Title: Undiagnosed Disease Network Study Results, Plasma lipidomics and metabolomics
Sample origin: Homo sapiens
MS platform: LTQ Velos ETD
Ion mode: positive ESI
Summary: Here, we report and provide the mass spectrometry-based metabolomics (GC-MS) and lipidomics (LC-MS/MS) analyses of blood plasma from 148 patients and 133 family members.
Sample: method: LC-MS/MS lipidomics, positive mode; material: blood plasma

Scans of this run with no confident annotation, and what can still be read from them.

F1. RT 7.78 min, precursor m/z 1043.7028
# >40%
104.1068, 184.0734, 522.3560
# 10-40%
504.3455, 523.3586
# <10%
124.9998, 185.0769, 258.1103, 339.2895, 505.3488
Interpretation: Ion formula C52H105N2O14P2+; adduct and structure open. (p = 0.99).
Peak assignments: 184.0734 C5H15NO4P+; 104.1068 C5H14NO+

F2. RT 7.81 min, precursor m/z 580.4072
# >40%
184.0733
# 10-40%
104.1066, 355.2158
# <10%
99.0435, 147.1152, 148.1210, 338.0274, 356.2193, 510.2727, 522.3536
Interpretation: Best ion formula, uncertain: C28H59N3O7P+. This scan alone may not settle the call. (p = 0.72).
Peak assignments: 522.3536 C26H53NO7P+ (C2H6N2 lost); 184.0733 C5H15NO4P+; 104.1066 C5H14NO+

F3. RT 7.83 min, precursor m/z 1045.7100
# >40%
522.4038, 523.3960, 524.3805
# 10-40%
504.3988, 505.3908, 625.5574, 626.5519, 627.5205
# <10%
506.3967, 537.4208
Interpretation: Ion formula C52H105N2O14P2+; adduct and structure open. What was isolated is the M+2 isotope of that ion.

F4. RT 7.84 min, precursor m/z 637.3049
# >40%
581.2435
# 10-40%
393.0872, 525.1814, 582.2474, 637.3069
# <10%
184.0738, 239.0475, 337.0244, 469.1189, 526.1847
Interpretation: Best ion formula, uncertain: C33H51O8P2+. (p = 0.58).
Peak assignments: 637.3069 C33H51O8P2+ precursor; 581.2435 C29H43O8P2+ (C4H8 lost); 525.1814 C25H35O8P2+; 469.1189 C21H27O8P2+; 393.0872 C15H23O8P2+; 337.0244 C11H15O8P2+
Ranked candidates for C33H50O8P2 [M+H]+: CC(C)(C)c1ccc(OP2(=O)OCC3(CO2)COP(=O)(Oc2ccc(C(C)(C)C)cc2C(C)(C)C)OC3)c(C(C)(C)C)c1 0.47; not listed 0.53

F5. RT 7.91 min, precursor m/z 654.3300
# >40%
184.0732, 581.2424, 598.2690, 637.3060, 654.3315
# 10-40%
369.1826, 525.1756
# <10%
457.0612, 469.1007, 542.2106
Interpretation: Best ion formula, uncertain: C33H54NO8P2+. (p = 0.62).
Peak assignments: 654.3315 C33H54NO8P2+ precursor; 637.3060 C33H51O8P2+ (NH3 lost); 598.2690 C29H46NO8P2+ (C4H8 lost); 581.2424 C29H43O8P2+ (C4H11N lost); 369.1826 C19H30O5P+; 184.0732 C5H15NO4P+

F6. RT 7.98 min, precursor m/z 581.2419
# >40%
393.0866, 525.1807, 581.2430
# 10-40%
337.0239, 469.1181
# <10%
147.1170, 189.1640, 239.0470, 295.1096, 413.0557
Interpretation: Neutral losses: C4H8 to 525.1807. By mass alone: 147.1170 C11H15+. Ranked ion formulas (unconfirmed): C29H43O8P2+ (score 0.20, explains 100%).

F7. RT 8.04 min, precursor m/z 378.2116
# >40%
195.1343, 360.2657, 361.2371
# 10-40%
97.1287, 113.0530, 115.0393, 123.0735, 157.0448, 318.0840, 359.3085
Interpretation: Best ion formula, uncertain: C17H32NO8+. This scan alone may not settle the call. Some main peaks are unassigned, so the spectrum may be mixed.

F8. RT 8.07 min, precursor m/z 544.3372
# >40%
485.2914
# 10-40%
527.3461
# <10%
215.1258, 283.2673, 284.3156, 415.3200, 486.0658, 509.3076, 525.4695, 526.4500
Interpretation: Ion formula C26H52NNaO7P+; adduct and structure open. This scan alone may not settle the call.

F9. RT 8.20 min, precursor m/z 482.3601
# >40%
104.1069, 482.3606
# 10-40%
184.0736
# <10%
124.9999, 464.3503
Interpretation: Likely the lipid LPC O-16:0 (C24H52NO6P, [M+H]+). (p = 0.84).
Peak assignments: 482.3606 C24H53NO6P+ precursor; 184.0736 C5H15NO4P+; 124.9999 C2H6O4P+; 104.1069 C5H14NO+

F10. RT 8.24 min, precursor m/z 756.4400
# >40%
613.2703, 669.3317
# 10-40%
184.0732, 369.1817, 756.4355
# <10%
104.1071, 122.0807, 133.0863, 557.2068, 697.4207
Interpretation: By mass alone: 133.0863 C6H13O3+, 104.1071 C5H14NO+.

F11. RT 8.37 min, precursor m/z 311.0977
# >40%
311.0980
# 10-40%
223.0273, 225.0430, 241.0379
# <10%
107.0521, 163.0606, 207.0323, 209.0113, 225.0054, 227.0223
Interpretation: Reads as siloxane background ion. (p = 0.95)

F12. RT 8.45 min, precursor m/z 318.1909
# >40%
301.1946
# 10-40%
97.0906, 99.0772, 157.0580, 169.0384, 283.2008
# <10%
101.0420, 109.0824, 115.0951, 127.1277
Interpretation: Ion formula C15H28NO6+; adduct and structure open. This scan alone may not settle the call. Some main peaks are unassigned, so the spectrum may be mixed.

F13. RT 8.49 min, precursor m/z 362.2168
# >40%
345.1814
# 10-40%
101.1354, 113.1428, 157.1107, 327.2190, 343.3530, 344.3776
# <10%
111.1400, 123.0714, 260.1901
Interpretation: Ion formula C17H32NO7+; adduct and structure open. This scan alone may not settle the call.

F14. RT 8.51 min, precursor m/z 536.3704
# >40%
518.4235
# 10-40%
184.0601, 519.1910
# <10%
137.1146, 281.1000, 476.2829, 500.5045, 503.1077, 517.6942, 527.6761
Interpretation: Ion formula C27H55NO7P+; adduct and structure open. This scan alone may not settle the call. Some main peaks are unassigned, so the spectrum may be mixed.

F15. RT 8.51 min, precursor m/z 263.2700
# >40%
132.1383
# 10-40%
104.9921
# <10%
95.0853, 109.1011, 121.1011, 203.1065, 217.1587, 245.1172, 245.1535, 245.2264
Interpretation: Best ion formula, uncertain: C14H35N2O2+. (p = 0.74).
Peak assignments: 132.1383 C7H18NO+; 109.1011 C8H13+

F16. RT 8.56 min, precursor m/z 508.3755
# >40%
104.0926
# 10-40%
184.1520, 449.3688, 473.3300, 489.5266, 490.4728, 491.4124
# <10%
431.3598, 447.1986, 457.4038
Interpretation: Best ion formula, uncertain: C26H55NO6P+.

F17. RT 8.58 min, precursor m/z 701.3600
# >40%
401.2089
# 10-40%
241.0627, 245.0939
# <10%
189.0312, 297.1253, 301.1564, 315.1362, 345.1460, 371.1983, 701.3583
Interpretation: Best ion formula, uncertain: C35H59O10P2+. (p = 0.75).
Peak assignments: 701.3583 C35H59O10P2+ precursor; 401.2089 C20H34O6P+; 245.0939 C11H18O4P+; 241.0627 C11H14O4P+; 189.0312 C7H10O4P+

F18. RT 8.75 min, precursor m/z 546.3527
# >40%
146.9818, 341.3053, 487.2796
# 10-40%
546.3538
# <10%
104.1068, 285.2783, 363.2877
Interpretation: Likely the lipid LPC 18:0 (C26H54NO7P, [M+Na]+). (p = 0.74).
Peak assignments: 546.3538 C26H54NNaO7P+ precursor; 487.2796 C23H45NaO7P+ (C3H9N lost); 341.3053 C21H41O3+; 146.9818 C2H5NaO4P+

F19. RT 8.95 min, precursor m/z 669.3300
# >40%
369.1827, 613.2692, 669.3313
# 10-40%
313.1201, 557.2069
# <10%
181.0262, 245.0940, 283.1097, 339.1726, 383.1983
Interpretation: Neutral losses: C4H8 to 613.2692. Ranked ion formulas (unconfirmed): C41H46N2NaO5+ (score 0.30, explains 100%).

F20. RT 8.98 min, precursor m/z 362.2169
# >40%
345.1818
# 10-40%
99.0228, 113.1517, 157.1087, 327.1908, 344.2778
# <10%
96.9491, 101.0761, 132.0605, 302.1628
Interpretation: Ion formula C17H32NO7+; adduct and structure open. This scan alone may not settle the call. Some main peaks are unassigned, so the spectrum may be mixed.

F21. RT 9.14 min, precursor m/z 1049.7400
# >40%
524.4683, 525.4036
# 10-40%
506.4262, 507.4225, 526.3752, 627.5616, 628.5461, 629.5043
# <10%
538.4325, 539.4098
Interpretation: Best ion formula, uncertain: C52H109N2O14P2+. What was isolated is the M+2 isotope of that ion.

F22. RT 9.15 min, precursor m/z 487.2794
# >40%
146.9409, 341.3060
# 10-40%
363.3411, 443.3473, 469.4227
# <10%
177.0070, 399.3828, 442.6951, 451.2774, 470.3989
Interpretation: Best ion formula, uncertain: C23H45NaO7P+. This scan alone may not settle the call.

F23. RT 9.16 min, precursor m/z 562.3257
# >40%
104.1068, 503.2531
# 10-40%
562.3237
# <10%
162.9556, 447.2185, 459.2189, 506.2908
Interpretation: Tentatively the lipid LPC 18:0 (C26H54NO7P, [M+K]+). (p = 0.69).
Peak assignments: 562.3237 C26H54KNO7P+ precursor; 503.2531 C23H45KO7P+ (C3H9N lost); 104.1068 C5H14NO+

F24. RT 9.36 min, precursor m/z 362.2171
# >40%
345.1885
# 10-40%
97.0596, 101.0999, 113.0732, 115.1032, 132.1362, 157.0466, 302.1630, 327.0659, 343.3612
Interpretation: Ion formula C17H32NO7+; adduct and structure open. This scan alone may not settle the call.

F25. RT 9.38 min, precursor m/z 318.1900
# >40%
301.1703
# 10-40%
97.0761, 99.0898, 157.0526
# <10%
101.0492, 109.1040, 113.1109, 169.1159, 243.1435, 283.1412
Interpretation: Best ion formula, uncertain: C15H28NO6+. This scan alone may not settle the call. Some main peaks are unassigned, so the spectrum may be mixed.

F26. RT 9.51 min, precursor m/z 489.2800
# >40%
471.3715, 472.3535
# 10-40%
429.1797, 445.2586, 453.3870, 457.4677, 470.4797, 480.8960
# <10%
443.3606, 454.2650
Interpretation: Best ion formula, uncertain: C26H42NaO7+. This scan alone may not settle the call. Some main peaks are unassigned, so the spectrum may be mixed.

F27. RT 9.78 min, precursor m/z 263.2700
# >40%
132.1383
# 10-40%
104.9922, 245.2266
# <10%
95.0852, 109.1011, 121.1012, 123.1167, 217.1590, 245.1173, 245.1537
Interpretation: Best ion formula, uncertain: C14H35N2O2+. (p = 0.74).
Peak assignments: 132.1383 C7H18NO+; 109.1011 C8H13+

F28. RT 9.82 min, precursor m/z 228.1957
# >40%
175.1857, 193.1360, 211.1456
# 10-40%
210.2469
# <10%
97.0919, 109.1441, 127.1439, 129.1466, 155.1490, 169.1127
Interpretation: Best ion formula, uncertain: C13H26NO2+. Some main peaks are unassigned, so the spectrum may be mixed.

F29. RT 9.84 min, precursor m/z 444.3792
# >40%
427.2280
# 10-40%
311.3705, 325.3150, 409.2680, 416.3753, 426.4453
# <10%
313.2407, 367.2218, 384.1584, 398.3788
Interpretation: Best ion formula, uncertain: C24H50N3O4+. This scan alone may not settle the call. Some main peaks are unassigned, so the spectrum may be mixed.

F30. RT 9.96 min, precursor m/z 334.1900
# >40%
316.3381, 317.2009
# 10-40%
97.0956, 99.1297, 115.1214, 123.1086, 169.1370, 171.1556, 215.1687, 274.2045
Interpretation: No annotation.
